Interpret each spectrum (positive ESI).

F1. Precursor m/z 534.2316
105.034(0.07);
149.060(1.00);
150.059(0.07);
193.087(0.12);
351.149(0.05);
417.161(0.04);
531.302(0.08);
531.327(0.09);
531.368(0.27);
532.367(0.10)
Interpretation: C27H36NO10+; most likely C27H32O10 as [M+NH4]+. No structure assigned. Class: Benzene and substituted derivatives. It comes off at 6.5 min.
Chance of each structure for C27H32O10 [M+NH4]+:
  O=C(CCCC(=O)OCCOCCOC(=O)c1ccccc1)OCCOCCOC(=O)c1ccccc1 (in silico), p=17%
  CC(CC(=O)OCCOCCOC(=O)c1ccccc1)C(=O)OCCOCCOC(=O)c1ccccc1 (in silico), p=3%
  none of these, p=80%
Annotated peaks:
  m/z 105.034 C7H5O+
  m/z 149.060 C9H9O2+
  m/z 193.087 C11H13O3+

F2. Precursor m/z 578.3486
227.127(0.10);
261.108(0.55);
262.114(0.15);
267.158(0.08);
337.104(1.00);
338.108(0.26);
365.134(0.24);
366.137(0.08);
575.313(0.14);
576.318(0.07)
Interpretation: Tentative composition C28H52NO11+. Some main peaks are unassigned, so the spectrum may be mixed. It comes off at 5.5 min.

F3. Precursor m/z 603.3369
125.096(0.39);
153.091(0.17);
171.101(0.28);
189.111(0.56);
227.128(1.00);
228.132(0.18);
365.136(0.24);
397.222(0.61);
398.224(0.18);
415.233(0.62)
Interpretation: Tentative composition C30H51O12+. It comes off at 5.8 min.
Annotated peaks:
  m/z 125.096 C8H13O+
  m/z 153.091 C9H13O2+
  m/z 171.101 C9H15O3+
  m/z 189.111 C9H17O4+
  m/z 227.128 C12H19O4+
  m/z 397.222 C21H33O7+
  m/z 415.233 C21H35O8+

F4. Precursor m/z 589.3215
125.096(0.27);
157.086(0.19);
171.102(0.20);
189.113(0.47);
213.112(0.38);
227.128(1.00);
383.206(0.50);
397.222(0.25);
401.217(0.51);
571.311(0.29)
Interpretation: Tentative composition C29H49O12+. It comes off at 5.6 min.
Annotated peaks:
  m/z 125.096 C8H13O+
  m/z 157.086 C8H13O3+
  m/z 171.102 C9H15O3+
  m/z 189.113 C9H17O4+
  m/z 213.112 C11H17O4+
  m/z 227.128 C12H19O4+
  m/z 383.206 C20H31O7+
  m/z 397.222 C21H33O7+
  m/z 401.217 C20H33O8+
  m/z 571.311 C29H47O11+ (H2O lost)

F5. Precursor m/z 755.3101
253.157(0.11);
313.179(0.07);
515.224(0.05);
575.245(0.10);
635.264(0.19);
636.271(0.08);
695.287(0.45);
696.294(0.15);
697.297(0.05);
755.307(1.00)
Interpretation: Tentative composition C34H52NaO17+. It comes off at 5.5 min.
Annotated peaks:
  m/z 515.224 C26H36NaO9+
  m/z 575.245 C28H40NaO11+
  m/z 695.287 C32H48NaO15+ (C2H4O2 lost)
  m/z 755.307 C34H52NaO17+ precursor

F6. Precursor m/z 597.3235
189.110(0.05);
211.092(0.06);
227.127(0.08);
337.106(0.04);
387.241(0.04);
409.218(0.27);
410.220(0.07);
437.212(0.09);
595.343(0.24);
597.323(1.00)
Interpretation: Tentative composition C29H50NaO11+. It comes off at 5.7 min.
Annotated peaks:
  m/z 189.110 C9H17O4+
  m/z 211.092 C9H16NaO4+
  m/z 387.241 C20H35O7+
  m/z 437.212 C21H34NaO8+
  m/z 597.323 C29H50NaO11+ precursor

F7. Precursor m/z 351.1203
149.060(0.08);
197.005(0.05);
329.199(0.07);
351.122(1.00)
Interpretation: The ion is C21H19O5+. This scan alone may not settle the call. It comes off at 6.3 min.

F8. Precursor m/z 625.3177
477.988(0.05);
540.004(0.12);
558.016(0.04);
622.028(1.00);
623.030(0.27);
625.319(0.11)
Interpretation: Tentative composition C30H50NaO12+. This scan alone may not settle the call. Some main peaks are unassigned, so the spectrum may be mixed. It comes off at 5.8 min.

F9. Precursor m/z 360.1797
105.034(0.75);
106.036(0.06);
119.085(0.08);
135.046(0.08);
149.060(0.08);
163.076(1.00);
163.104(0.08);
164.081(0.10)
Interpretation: [M+NH4]+ of C20H22O5; best candidate, uncertain: Di(propylene glycol) dibenzoate, CC(COCC(C)OC(=O)c1ccccc1)OC(=O)c1ccccc1. Class: Benzene and substituted derivatives. It comes off at 5.0 min.
Chance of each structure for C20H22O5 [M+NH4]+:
  Di(propylene glycol) dibenzoate, CC(COCC(C)OC(=O)c1ccccc1)OC(=O)c1ccccc1, p=62%
  2-(2-benzoyloxypropoxy)propyl benzoate, CC(COC(=O)c1ccccc1)OCC(C)OC(=O)c1ccccc1, p=14%
  2-(1-benzoyloxypropan-2-yloxy)propyl benzoate, CC(COC(=O)c1ccccc1)OC(C)COC(=O)c1ccccc1, p=6%
  3-(3-benzoyloxypropoxy)propyl benzoate, O=C(OCCCOCCCOC(=O)c1ccccc1)c1ccccc1, p=4%
  none of these, p=14%
Annotated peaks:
  m/z 105.034 C7H5O+
  m/z 119.085 C9H11+
  m/z 135.046 C8H7O2+
  m/z 149.060 C9H9O2+
  m/z 163.076 C10H11O2+

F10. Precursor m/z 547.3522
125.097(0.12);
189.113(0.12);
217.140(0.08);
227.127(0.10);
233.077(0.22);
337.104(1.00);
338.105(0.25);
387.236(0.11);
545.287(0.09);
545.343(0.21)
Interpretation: Tentative composition C28H51O10+. This scan alone may not settle the call. Some main peaks are unassigned, so the spectrum may be mixed. It comes off at 5.6 min.

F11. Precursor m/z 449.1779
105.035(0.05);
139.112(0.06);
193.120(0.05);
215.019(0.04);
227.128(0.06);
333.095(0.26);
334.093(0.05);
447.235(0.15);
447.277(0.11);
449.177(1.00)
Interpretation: Tentative composition C21H30NaO9+. This scan alone may not settle the call. It comes off at 5.1 min.
Annotated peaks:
  m/z 105.035 C7H5O+
  m/z 139.112 C9H15O+
  m/z 215.019 C8H7O7+
  m/z 333.095 C15H18NaO7+
  m/z 449.177 C21H30NaO9+ precursor

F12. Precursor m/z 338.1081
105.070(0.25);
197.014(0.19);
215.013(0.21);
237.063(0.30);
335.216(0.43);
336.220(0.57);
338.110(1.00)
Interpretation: Tentative composition C18H18NaO5+. What was isolated is the M+1 isotope of that ion. It comes off at 5.4 min.

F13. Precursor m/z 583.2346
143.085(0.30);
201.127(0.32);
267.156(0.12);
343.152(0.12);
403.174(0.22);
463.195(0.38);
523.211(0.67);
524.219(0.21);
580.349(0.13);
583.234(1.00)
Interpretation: Tentative composition C26H40NaO13+. It comes off at 5.0 min.
Annotated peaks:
  m/z 201.127 C14H17O+
  m/z 267.156 C13H24NaO4+
  m/z 343.152 C18H24NaO5+
  m/z 403.174 C20H28NaO7+
  m/z 523.211 C24H36NaO11+ (C2H4O2 lost)
  m/z 583.234 C26H40NaO13+ precursor

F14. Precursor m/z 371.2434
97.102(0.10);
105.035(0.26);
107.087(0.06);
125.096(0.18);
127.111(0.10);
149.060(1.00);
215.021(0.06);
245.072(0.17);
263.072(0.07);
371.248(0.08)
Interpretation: Low-mass fragments fit 107.087 C8H11+, 97.102 C7H13+. No confident formula. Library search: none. It comes off at 6.1 min.

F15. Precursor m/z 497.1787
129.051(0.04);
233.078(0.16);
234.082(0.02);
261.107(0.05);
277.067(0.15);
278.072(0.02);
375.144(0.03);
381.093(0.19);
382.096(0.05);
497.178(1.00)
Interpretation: C25H30NaO9+; most likely C25H30O9 as [M+Na]+. No structure assigned. Class: Benzene and substituted derivatives. It comes off at 5.7 min.
Annotated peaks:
  m/z 129.051 C4H10NaO3+
  m/z 261.107 C13H18NaO4+
  m/z 277.067 C12H14NaO6+
  m/z 381.093 C19H18NaO7+
  m/z 497.178 C25H30NaO9+ precursor

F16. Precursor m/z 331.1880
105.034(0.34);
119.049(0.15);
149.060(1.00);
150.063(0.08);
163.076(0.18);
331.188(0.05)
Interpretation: [M+Na]+ of C18H28O4; best candidate, uncertain: 2-(2-heptoxyethoxy)ethyl benzoate, CCCCCCCOCCOCCOC(=O)c1ccccc1. It comes off at 6.4 min.
Chance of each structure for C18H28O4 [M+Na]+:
  2-(2-heptoxyethoxy)ethyl benzoate, CCCCCCCOCCOCCOC(=O)c1ccccc1, p=58%
  none of these, p=42%
Annotated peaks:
  m/z 105.034 C7H5O+
  m/z 119.049 C8H7O+
  m/z 149.060 C9H9O2+
  m/z 163.076 C10H11O2+
  m/z 331.188 C18H28NaO4+ precursor

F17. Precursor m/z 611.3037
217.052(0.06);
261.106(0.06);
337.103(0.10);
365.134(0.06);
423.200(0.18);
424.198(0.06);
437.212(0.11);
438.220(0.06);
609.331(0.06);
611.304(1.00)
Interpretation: Tentative composition C29H48NaO12+. It comes off at 5.6 min.
Annotated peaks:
  m/z 217.052 C12H9O4+
  m/z 611.304 C29H48NaO12+ precursor

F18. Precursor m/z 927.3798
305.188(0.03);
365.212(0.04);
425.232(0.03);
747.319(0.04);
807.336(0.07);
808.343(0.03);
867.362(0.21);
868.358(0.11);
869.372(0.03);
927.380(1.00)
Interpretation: Precursor loses C2H4O2 to 867.362, C6H12O6 to 747.319. No confident formula. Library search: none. It comes off at 5.9 min.

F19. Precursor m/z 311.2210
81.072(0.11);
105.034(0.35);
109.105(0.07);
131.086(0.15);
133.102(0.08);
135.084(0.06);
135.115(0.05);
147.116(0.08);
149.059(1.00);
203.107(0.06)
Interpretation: C18H31O4+; most likely C18H30O4 as [M+H]+. No structure assigned. It comes off at 5.5 min.
Annotated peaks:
  m/z 105.034 C7H5O+
  m/z 131.086 C10H11+
  m/z 133.102 C10H13+
  m/z 135.115 C10H15+
  m/z 147.116 C11H15+
  m/z 149.059 C9H9O2+

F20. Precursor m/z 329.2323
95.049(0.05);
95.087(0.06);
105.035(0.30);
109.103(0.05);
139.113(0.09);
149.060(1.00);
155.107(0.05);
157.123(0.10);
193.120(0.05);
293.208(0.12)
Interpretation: A weak lead: FA 18:2;O3, C18H32O5, [M+H]+. It comes off at 5.0 min.
Annotated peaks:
  m/z 95.049 C6H7O+
  m/z 95.087 C7H11+
  m/z 105.035 C7H5O+
  m/z 139.113 C9H15O+
  m/z 149.060 C9H9O2+
  m/z 155.107 C9H15O2+
  m/z 157.123 C9H17O2+
  m/z 293.208 C18H29O3+ (2 H2O lost)

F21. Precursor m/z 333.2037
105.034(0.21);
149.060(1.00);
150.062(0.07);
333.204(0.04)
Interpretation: C20H29O4+; most likely C20H28O4 as [M+H]+. No structure assigned. This scan alone may not settle the call. It comes off at 5.5 min.
Annotated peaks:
  m/z 105.034 C7H5O+
  m/z 149.060 C9H9O2+
  m/z 333.204 C20H29O4+ precursor

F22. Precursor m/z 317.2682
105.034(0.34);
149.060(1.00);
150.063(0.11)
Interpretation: C18H37O4+; most likely C18H36O4 as [M+H]+. No structure assigned. It comes off at 6.2 min.

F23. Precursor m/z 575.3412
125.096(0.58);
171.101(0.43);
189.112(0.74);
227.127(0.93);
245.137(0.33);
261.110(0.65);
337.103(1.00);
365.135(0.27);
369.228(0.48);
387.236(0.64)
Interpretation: Tentative composition C29H51O11+. It comes off at 5.7 min.
Annotated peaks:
  m/z 125.096 C8H13O+
  m/z 171.101 C9H15O3+
  m/z 189.112 C9H17O4+
  m/z 227.127 C12H19O4+
  m/z 245.137 C12H21O5+
  m/z 261.110 C15H17O4+
  m/z 369.228 C20H33O6+
  m/z 387.236 C20H35O7+

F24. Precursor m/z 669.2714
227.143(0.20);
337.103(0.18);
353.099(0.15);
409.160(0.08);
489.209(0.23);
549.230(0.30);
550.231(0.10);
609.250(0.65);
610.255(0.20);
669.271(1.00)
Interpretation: Tentative composition C30H46NaO15+. This scan alone may not settle the call. It comes off at 5.3 min.
Annotated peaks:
  m/z 227.143 C16H19O+
  m/z 489.209 C24H34NaO9+
  m/z 609.250 C28H42NaO13+ (C2H4O2 lost)
  m/z 669.271 C30H46NaO15+ precursor

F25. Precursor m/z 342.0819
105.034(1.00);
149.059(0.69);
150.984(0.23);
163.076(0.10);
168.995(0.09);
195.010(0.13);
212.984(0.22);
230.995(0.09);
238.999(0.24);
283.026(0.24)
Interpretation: Reads as calcium adduct ion (CaC17H19N2OCl+). It comes off at 6.0 min.

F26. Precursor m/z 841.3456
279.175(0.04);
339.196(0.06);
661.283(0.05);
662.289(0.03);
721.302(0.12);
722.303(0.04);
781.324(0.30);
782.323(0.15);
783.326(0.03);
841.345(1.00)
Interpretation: Precursor loses C2H4O2 to 781.324, C6H12O6 to 661.283. No confident formula. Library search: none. It comes off at 5.7 min.

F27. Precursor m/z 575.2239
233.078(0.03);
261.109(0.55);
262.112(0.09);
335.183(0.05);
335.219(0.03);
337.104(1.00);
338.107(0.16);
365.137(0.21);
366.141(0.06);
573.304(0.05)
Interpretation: Tentative composition C31H36NaO9+. It comes off at 5.3 min.

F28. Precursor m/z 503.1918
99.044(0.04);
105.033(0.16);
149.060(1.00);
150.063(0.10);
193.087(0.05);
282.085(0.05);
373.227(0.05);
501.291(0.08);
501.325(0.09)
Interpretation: C26H31O10+; most likely C26H30O10 as [M+H]+. No structure assigned. It comes off at 6.2 min.
Chance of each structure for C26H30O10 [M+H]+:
  O=C(CCC(=O)OCCOCCOC(=O)c1ccccc1)OCCOCCOC(=O)c1ccccc1 (in silico), p=15%
  none of these, p=85%
Annotated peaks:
  m/z 105.033 C7H5O+
  m/z 149.060 C9H9O2+
  m/z 193.087 C11H13O3+

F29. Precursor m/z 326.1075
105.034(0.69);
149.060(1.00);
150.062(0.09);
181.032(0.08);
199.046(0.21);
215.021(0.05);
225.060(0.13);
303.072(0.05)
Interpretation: Ranked ion formulas (unconfirmed): C11H20NO10+ (score 0.61, explains 86%). If right, neutral C11H19NO10, [M+H]+. Assuming C11H20NO10+: assigned ions: 225.060 C7H13O8+, 215.021 C8H7O7+, 199.046 C5H11O8+, 181.032 C5H9O7+, 149.060 C9H9O2+, 105.034 C7H5O+. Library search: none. It comes off at 6.1 min.

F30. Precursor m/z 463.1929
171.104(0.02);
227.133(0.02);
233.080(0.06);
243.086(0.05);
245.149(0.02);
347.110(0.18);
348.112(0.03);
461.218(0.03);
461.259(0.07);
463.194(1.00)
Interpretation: Tentative composition C22H32NaO9+. This scan alone may not settle the call. It comes off at 5.4 min.
Annotated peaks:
  m/z 245.149 C14H22NaO2+
  m/z 347.110 C16H20NaO7+
  m/z 463.194 C22H32NaO9+ precursor

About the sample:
Species: Homo sapiens
MS platform: maXis
Preparation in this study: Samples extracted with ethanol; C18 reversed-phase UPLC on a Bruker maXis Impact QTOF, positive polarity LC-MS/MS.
Method: C18 RP-UPLC maXis Impact positive mode
Clinical group: healthy late preterm infant
Material: skin swab
